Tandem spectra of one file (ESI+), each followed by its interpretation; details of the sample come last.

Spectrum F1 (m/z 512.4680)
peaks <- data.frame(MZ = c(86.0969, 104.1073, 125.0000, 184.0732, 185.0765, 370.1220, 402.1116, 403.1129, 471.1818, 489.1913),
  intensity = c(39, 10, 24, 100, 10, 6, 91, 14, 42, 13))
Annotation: By mass alone: 104.1073 C5H14NO+, 86.0969 C5H12N+. Eluted at 5.9 min.

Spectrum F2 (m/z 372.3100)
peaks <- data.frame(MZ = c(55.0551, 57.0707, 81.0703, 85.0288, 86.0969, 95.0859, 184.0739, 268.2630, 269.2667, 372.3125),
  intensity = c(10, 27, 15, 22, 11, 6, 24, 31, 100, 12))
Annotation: Ion formula C21H42NO4+; adduct and structure open. A better scan would help confirm this. Eluted at 5.9 min.

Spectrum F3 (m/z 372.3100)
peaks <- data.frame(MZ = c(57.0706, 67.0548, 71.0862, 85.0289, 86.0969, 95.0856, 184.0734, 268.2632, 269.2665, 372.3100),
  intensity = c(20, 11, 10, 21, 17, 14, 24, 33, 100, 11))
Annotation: Ion formula C21H42NO4+; adduct and structure open. Likely class: Fatty Acyls. A better scan would help confirm this. Confidence 0.91. Eluted at 5.9 min.
Annotated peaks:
  57.0706 C4H9+
  67.0548 C5H7+
  71.0862 C5H11+
  85.0289 C4H5O2+
  86.0969 C5H12N+
  95.0856 C7H11+
  268.2632 C17H34NO+
  372.3100 C21H42NO4+ precursor

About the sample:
Source: Papio
Acquired on: Q Exactive
Preparation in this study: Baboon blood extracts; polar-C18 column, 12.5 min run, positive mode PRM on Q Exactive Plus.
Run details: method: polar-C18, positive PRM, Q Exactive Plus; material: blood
Project: Massive UTEP BB Pos PRM 04192019
